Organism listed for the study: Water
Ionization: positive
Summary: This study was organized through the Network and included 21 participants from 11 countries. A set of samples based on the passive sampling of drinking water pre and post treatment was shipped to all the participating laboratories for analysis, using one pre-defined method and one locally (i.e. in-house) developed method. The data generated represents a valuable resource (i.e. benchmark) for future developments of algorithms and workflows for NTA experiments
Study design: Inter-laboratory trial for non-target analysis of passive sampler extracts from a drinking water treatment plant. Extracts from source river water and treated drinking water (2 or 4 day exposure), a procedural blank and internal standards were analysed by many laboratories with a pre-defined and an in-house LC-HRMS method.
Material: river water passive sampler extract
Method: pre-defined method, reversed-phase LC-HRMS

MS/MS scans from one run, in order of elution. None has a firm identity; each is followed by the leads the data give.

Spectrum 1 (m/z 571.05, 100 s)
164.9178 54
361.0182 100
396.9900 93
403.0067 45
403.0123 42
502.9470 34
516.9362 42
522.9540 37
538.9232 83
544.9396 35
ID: Reads as inorganic or metal-containing ion. This scan alone may not settle the call. Estimated probability 0.78.

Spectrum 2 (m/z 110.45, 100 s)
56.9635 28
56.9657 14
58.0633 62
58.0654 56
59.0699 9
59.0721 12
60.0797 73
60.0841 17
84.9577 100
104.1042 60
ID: Reads as inorganic or metal-containing ion. This scan alone may not settle the call. Estimated probability 0.78.

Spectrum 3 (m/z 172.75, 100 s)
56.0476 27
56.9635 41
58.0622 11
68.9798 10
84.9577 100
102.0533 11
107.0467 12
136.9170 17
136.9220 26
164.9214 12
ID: Reads as inorganic or metal-containing ion. This scan alone may not settle the call. Estimated probability 0.78.

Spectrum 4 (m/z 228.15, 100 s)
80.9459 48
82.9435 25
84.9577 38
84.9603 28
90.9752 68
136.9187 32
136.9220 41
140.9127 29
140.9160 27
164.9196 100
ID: Reads as inorganic or metal-containing ion. This scan alone may not settle the call. Estimated probability 0.78.

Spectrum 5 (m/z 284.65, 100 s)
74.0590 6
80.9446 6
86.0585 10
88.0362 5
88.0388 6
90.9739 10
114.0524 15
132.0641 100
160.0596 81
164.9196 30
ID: Reads as inorganic or metal-containing ion. This scan alone may not settle the call. Estimated probability 0.78.

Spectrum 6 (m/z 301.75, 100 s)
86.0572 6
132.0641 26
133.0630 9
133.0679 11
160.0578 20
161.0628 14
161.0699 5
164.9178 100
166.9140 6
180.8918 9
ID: Reads as inorganic or metal-containing ion. This scan alone may not settle the call. Estimated probability 0.78.

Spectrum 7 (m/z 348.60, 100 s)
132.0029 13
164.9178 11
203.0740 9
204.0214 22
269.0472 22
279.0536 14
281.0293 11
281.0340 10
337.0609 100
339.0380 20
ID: Reads as inorganic or metal-containing ion. This scan alone may not settle the call. Estimated probability 0.78.

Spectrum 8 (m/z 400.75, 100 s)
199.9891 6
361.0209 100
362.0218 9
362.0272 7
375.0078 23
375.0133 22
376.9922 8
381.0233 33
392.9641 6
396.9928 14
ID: Reads as inorganic or metal-containing ion. This scan alone may not settle the call. Estimated probability 0.78.

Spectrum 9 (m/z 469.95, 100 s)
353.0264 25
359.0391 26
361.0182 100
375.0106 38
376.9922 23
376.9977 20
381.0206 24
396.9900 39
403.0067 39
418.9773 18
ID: Reads as inorganic or metal-containing ion. This scan alone may not settle the call. Estimated probability 0.78.

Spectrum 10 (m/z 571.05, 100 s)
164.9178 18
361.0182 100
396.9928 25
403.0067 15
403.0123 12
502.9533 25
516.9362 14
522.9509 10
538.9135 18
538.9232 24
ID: Reads as inorganic or metal-containing ion. Estimated probability 0.80.

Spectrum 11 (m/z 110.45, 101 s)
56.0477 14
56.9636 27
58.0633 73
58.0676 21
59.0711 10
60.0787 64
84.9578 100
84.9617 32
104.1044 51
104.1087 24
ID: Reads as inorganic or metal-containing ion. This scan alone may not settle the call. Estimated probability 0.78.

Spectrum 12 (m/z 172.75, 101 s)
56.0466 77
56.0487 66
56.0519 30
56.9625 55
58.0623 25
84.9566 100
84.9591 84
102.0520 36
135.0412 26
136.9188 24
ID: Reads as inorganic or metal-containing ion. This scan alone may not settle the call. Estimated probability 0.78.

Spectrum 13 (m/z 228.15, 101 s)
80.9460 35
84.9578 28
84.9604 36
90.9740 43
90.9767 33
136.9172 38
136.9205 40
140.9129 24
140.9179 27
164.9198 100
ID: Reads as inorganic or metal-containing ion. This scan alone may not settle the call. Estimated probability 0.78.

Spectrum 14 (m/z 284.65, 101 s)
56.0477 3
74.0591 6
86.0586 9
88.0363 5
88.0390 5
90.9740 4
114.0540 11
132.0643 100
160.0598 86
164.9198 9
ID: Reads as inorganic or metal-containing ion. This scan alone may not settle the call. Estimated probability 0.78.

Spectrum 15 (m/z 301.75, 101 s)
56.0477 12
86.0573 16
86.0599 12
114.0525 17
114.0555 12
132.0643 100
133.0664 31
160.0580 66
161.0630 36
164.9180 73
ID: Reads as inorganic or metal-containing ion. This scan alone may not settle the call. Estimated probability 0.78.
